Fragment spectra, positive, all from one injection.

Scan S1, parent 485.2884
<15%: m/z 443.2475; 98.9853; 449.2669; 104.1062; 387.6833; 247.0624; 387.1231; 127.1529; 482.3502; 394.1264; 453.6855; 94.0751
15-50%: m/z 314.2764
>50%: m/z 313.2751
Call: Likely the lipid LPG 16:0 (C22H45O9P, [M+H]+). Confidence 0.75. RT 5.0 min.
Annotated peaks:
449.2669 = C22H42O7P+ (2 H2O lost)
313.2751 = C19H37O3+
98.9853 = H4O4P+

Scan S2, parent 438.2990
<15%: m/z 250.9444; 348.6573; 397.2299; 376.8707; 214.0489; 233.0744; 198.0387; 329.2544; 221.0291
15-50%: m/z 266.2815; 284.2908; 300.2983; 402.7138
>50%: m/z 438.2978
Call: Best ion formula, uncertain: C21H45NO6P+. A better scan would help confirm this. RT 4.9 min.

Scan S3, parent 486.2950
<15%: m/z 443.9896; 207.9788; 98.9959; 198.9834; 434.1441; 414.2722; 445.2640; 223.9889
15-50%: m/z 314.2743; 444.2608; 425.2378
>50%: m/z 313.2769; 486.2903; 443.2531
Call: Formula: undetermined. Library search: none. RT 4.9 min.

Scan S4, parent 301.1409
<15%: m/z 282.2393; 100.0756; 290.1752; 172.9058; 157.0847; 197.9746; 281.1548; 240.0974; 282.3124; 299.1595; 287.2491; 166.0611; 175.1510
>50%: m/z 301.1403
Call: The ion is C16H22NaO4+. Another ion of the same compound would help confirm this. RT 5.1 min.

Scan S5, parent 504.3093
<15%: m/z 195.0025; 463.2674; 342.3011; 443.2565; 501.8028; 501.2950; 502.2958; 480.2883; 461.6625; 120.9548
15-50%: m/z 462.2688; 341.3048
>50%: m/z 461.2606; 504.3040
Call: A weak lead: LPE 18:0, C23H48NO7P, [M+Na]+. A better scan would help confirm this. Confidence 0.66. RT 5.3 min.
Annotated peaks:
504.3040 = precursor
461.2606 = C21H43NaO7P+ (C2H5N lost)
342.3011 = C20H40NO3+
341.3048 = C21H41O3+
195.0025 = C3H9NaO6P+

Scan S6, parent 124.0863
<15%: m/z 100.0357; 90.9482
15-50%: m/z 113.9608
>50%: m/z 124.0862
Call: Best ion formula, uncertain: C6H10N3+. RT 5.3 min.

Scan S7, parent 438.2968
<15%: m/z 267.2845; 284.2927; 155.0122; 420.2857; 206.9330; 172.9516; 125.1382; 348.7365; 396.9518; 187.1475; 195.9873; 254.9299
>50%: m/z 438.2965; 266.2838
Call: Best ion formula, uncertain: C23H45KNO4+. Another ion of the same compound would help confirm this. Confidence 0.88. RT 4.9 min.
Annotated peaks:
438.2965 = precursor
420.2857 = C23H43KNO3+ (H2O lost)
284.2927 = C18H38NO+
266.2838 = C18H36N+
187.1475 = C14H19+

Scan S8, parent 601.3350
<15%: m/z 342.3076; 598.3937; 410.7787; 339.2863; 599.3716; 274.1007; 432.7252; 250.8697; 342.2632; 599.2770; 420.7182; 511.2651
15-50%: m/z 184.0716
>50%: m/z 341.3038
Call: A weak lead: LPI 18:0, C27H53O12P, [M+H]+. Confidence 0.66. RT 5.3 min.
Annotated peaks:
511.2651 = C23H44O10P+ (C4H10O2 lost)
341.3038 = C21H41O3+
184.0716 = C9H12O4+•

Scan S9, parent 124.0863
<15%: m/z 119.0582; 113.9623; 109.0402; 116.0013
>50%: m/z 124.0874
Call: Best ion formula, uncertain: C6H10N3+. RT 5.3 min.

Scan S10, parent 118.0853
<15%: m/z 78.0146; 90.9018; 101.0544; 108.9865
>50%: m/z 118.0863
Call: Best ion formula, uncertain: C5H12NO2+. RT 4.8 min.

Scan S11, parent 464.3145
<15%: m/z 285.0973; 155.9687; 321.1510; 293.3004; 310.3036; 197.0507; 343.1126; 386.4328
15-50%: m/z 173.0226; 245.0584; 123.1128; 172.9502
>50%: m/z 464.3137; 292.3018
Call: The ion is C23H47NO6P+. A better scan would help confirm this. RT 5.2 min.

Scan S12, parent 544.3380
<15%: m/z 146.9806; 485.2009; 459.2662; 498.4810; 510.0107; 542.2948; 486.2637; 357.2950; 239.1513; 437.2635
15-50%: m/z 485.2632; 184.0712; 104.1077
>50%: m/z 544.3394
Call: The ion is C26H52NNaO7P+. A better scan would help confirm this. RT 4.8 min.

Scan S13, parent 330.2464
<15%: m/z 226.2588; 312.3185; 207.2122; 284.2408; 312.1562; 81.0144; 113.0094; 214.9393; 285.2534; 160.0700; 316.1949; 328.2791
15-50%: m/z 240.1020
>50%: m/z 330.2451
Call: Best ion formula, uncertain: C18H36NO2S+. A better scan would help confirm this. RT 5.2 min.

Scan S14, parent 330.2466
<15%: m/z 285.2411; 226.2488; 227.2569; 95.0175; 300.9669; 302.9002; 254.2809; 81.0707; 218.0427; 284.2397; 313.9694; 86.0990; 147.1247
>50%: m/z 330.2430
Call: Best ion formula, uncertain: C18H36NO2S+. A better scan would help confirm this. RT 5.2 min.

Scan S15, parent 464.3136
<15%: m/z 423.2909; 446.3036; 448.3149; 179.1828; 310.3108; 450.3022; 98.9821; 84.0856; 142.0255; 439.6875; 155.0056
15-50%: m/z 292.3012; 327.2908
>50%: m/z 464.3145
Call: The ion is C23H47NO6P+. A better scan would help confirm this. RT 4.8 min.

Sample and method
Sample origin: Mus musculus
Instrument: maXis
Preparation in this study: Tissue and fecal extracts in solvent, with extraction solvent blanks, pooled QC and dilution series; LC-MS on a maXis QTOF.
Project: CalTech murine model autism study
